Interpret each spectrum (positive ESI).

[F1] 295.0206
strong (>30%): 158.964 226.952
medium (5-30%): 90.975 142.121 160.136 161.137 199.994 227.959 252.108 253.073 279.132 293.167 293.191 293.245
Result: Reads as inorganic or metal-containing ion. Estimated probability 0.80. RT 746 s.

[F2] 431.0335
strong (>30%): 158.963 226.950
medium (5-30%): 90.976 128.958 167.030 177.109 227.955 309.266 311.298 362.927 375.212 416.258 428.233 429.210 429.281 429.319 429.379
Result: Reads as inorganic or metal-containing ion. Estimated probability 0.80. RT 657 s.

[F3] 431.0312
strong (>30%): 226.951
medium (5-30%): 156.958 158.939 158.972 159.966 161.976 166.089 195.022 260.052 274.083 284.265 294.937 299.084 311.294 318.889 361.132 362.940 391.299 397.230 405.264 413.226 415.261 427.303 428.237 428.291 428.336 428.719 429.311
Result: Reads as inorganic or metal-containing ion. This scan alone may not settle the call. Estimated probability 0.75. RT 625 s.

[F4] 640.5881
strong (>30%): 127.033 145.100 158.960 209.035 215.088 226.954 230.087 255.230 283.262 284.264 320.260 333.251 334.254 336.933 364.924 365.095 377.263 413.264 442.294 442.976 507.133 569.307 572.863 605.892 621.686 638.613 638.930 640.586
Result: Best ion formula, uncertain: C39H78NO5+. This scan alone may not settle the call. RT 690 s.

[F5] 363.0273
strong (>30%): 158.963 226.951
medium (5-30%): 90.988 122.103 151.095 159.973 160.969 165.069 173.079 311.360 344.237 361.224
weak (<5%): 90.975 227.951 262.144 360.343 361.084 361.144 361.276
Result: Reads as inorganic or metal-containing ion. Estimated probability 0.80. RT 685 s.

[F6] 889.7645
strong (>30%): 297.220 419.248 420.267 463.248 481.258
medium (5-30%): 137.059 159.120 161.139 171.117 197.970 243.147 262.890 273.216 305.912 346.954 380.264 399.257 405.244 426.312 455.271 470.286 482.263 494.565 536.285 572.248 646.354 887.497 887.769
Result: Best ion formula, uncertain: C59H101O5+. RT 586 s.

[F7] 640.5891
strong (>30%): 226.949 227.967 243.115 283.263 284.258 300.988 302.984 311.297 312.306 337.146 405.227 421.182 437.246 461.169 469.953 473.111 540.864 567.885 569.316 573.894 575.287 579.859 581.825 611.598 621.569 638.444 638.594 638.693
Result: Best ion formula, uncertain: C39H78NO5+. This scan alone may not settle the call. RT 735 s.

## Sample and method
Source: Cyanobacteria
MS platform: maXis
Preparation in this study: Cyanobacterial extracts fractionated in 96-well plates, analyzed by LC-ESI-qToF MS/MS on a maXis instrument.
This injection: method: LC-ESI-qToF MS/MS, maXis
Title: Cyanobacteria
Repository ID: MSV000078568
